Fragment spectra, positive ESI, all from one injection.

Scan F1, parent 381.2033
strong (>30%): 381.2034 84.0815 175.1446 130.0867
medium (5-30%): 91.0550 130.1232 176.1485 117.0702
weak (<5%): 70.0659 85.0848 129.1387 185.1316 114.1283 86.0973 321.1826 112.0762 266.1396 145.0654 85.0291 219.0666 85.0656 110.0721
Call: Tentative formulas, best first: C19H29N2O6+ 0.60. If right, neutral C19H28N2O6, [M+H]+. Under C19H29N2O6+: fragment formulas: 175.1446 C8H19N2O2+, 130.1232 C7H16NO+, 130.0867 C6H12NO2+, 129.1387 C7H17N2+, 117.0702 C9H9+, 91.0550 C7H7+, 84.0815 C5H10N+, 70.0659 C4H8N+. RT 6.7 min.

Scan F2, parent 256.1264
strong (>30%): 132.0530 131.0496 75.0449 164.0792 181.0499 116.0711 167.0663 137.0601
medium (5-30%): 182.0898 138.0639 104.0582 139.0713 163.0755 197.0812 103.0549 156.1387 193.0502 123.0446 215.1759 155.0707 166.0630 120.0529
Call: By mass alone: 116.0711 C5H10NO2+, 75.0449 C3H7O2+. RT 6.7 min.

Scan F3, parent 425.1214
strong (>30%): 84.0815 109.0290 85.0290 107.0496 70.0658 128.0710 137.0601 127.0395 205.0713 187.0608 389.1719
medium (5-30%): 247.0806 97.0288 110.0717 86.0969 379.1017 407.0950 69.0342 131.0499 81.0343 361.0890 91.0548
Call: By mass alone: 128.0710 C6H10NO2+, 127.0395 C6H7O3+, 110.0717 C5H8N3+, 109.0290 C6H5O2+, 107.0496 C7H7O+, 97.0288 C5H5O2+, 91.0548 C7H7+, 86.0969 C5H12N+, 85.0290 C4H5O2+, 84.0815 C5H10N+, 81.0343 C5H5O+, 70.0658 C4H8N+, 69.0342 C4H5O+. Often a marker: 110.0717 (histidine immonium), 84.0815 (lysine or pipecolate immonium), 70.0658 (proline immonium); isomers are possible. Tentative formulas, best first: C19H17N6O6+ 0.19. RT 6.7 min.

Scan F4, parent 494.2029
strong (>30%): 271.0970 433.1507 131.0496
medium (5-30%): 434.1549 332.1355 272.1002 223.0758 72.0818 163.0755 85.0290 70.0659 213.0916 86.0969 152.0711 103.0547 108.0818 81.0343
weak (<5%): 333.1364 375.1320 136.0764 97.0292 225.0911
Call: By mass alone: 152.0711 C8H10NO2+, 103.0547 C8H7+, 86.0969 C5H12N+, 85.0290 C4H5O2+, 81.0343 C5H5O+, 70.0659 C4H8N+. RT 6.7 min.

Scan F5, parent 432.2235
strong (>30%): 271.0975 137.0601 [C8H9O2+] 89.0604 [C4H9O2+] 297.1452 415.2554 127.0398 [C6H7O3+] 107.0500 [C7H7O+] 109.0289 [C6H5O2+] 85.0293 [C4H5O2+] 86.0971
medium (5-30%): 133.0859 [C6H13O3+] 187.0604 [C8H11O5+] 70.0658 223.0758 [C15H11O2+] 81.0342 [C5H5O+] 97.0288 [C5H5O2+] 69.0342 [C4H5O+] 142.0866 270.1693 149.0969 [C10H13O+] 87.0449 [C4H7O2+] 384.1437
Call: Tentative composition C20H34NO9+. A better scan would help confirm this. (p = 0.82). RT 6.7 min.

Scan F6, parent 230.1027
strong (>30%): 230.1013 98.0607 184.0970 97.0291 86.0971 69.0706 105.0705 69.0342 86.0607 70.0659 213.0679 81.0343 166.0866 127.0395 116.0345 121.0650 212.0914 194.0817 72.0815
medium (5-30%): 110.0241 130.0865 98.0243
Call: Losses from the precursor: 2 H2O to 194.0817, CH2O2 to 184.0970, CH2O2 + H2O to 166.0866, C5H8O4 to 98.0607. By mass alone: 130.0865 C6H12NO2+, 127.0395 C6H7O3+, 121.0650 C8H9O+, 116.0345 C4H6NO3+, 110.0241 C5H4NO2+, 98.0607 C5H8NO+, 98.0243 C4H4NO2+, 97.0291 C5H5O2+, 86.0971 C5H12N+, 86.0607 C4H8NO+, 81.0343 C5H5O+, 72.0815 C4H10N+, 70.0659 C4H8N+, 69.0706 C5H9+, 69.0342 C4H5O+. Often a marker: 86.0971 (leucine or isoleucine immonium), 70.0659 (proline immonium); isomers are possible. RT 6.8 min.

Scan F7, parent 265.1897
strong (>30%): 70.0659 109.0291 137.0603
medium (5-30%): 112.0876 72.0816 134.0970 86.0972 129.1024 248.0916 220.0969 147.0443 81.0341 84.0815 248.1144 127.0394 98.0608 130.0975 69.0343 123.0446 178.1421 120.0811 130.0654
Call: By mass alone: 137.0603 C8H9O2+, 134.0970 C9H12N+, 129.1024 C6H13N2O+, 123.0446 C7H7O2+, 120.0811 C8H10N+, 98.0608 C5H8NO+, 86.0972 C5H12N+, 84.0815 C5H10N+, 81.0341 C5H5O+, 72.0816 C4H10N+. Often a marker: 86.0972 (leucine or isoleucine immonium); isomers are possible. RT 6.8 min.

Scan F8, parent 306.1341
strong (>30%): 70.0659 [C4H8N+] 192.1022 [C11H14NO2+] 158.0927 105.0705 [C8H9+] 116.0713 [C5H10NO2+] 219.1745 175.1196 248.1288 [C14H18NO3+ (loss of C2H2O2)] 261.0328 112.0876 71.0863 [C5H11+] 306.1346 [C16H20NO5+ (precursor)] 168.1385 290.1511 149.0241 [C8H5O3+]
medium (5-30%): 115.0870 220.1335 [C13H18NO2+ (loss of C3H2O3)] 290.1039 [C15H16NO5+ (loss of CH4)] 137.0602 [C8H9O2+] 60.0564 72.0815 [C4H10N+] 69.0342 [C4H5O+]
Call: Tentative composition C16H20NO5+. (p = 0.63). RT 6.8 min.

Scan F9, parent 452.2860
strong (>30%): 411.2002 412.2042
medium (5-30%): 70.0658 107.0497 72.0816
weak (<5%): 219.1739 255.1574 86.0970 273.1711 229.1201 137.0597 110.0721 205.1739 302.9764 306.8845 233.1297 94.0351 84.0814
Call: Tentative composition C21H42NO9+. This ion alone may not settle the call. Much of the strong signal is not assigned to this ion. RT 6.8 min.

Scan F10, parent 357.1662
strong (>30%): 136.0622 138.0554 [C7H8NO2+] 196.1340 [C11H18NO2+]
medium (5-30%): 161.0601 [C10H9O2+] 195.0652 [C10H11O4+] 107.0499 [C7H7O+] 329.1713 [C15H25N2O6+ (loss of CO)] 122.0605 [C7H8NO+] 178.1228 [C11H16NO+] 144.1021 [C7H14NO2+] 168.0660 [C8H10NO3+] 144.0656 [C6H10NO3+] 85.0289 [C4H5O2+] 341.1796 87.0446 [C4H7O2+] 103.0394 [C4H7O3+] 186.0762 [C8H12NO4+] 72.0813 [C4H10N+] 69.0341 [C4H5O+] 126.0555 [C6H8NO2+] 340.1760 98.0606 [C5H8NO+]
Call: Tentative composition C16H25N2O7+. This ion alone may not settle the call. (p = 0.70). RT 6.8 min.

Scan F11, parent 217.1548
strong (>30%): 86.0608 [C4H8NO+]
medium (5-30%): 72.0816 [C4H10N+] 200.0715 87.0448 [C4H7O2+] 86.0971 [C5H12N+] 176.0711 104.0714 [C4H10NO2+] 155.0707
weak (<5%): 172.0758 69.0706 [C5H9+] 217.1568 [C10H21N2O3+ (precursor)] 95.0500 182.1541 200.1296 171.1174 173.0824 144.0808 111.0447 121.0654 200.1652 69.0344 157.1014
Call: Likely formula C10H20N2O3 ([M+H]+, ion C10H21N2O3+). (p = 0.84). RT 7.0 min.

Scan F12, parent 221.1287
strong (>30%): 119.0497 [C8H7O+] 178.1231 [C11H16NO+ (loss of HNCO)] 58.0660 [C3H8N+] 91.0549 [C7H7+] 181.0502 175.0888 135.0447 [C8H7O2+ (loss of C4H10N2)] 204.0670 107.0497 [C7H7O+] 158.0602 [C10H8NO+ (loss of C2H9NO)] 203.0818 97.0292 [C5H5O2+] 194.0812 163.0392 176.0702 130.0657 [C9H8N+ (loss of C3H9NO2)] 175.0728
medium (5-30%): 177.0913 [C11H13O2+ (loss of CH4N2)] 157.0763 [C10H9N2+ (loss of C2H8O2)] 121.0650 [C8H9O+] 161.1326 120.0811 [C8H10N+]
Call: Tentative composition C12H17N2O2+. (p = 0.69). RT 7.0 min.

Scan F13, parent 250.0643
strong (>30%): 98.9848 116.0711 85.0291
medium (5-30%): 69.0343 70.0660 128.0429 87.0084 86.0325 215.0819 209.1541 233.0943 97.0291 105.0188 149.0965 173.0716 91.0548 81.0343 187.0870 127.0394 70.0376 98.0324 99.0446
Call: By mass alone: 149.0965 C10H13O+, 97.0291 C5H5O2+, 91.0548 C7H7+, 85.0291 C4H5O2+, 81.0343 C5H5O+. Often a marker: 91.0548 (benzyl or tropylium); isomers are possible. RT 7.0 min.

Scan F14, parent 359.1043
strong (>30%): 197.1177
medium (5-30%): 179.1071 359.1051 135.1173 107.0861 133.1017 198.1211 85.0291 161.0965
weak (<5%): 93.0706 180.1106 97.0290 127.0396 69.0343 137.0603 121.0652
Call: By mass alone: 161.0965 C11H13O+, 135.1173 C10H15+, 133.1017 C10H13+, 107.0861 C8H11+, 85.0291 C4H5O2+. Tentative formulas, best first: C11H24N2O7PS+ 0.48; C19H20O5P+ 0.35. RT 7.1 min.

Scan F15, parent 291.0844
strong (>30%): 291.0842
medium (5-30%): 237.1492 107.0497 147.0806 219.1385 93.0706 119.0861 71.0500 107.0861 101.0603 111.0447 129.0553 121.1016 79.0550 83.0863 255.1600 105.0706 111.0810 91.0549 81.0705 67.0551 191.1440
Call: By mass alone: 129.0553 C6H9O3+, 121.1016 C9H13+, 119.0861 C9H11+, 111.0810 C7H11O+, 111.0447 C6H7O2+, 107.0861 C8H11+, 107.0497 C7H7O+, 105.0706 C8H9+, 101.0603 C5H9O2+, 93.0706 C7H9+, 91.0549 C7H7+, 83.0863 C6H11+, 81.0705 C6H9+, 79.0550 C6H7+. Often a marker: 91.0549 (benzyl or tropylium); isomers are possible. RT 7.2 min.

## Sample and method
Sample origin: Cyrtopodium glutiniferum
Acquired on: Q Exactive Plus
Preparation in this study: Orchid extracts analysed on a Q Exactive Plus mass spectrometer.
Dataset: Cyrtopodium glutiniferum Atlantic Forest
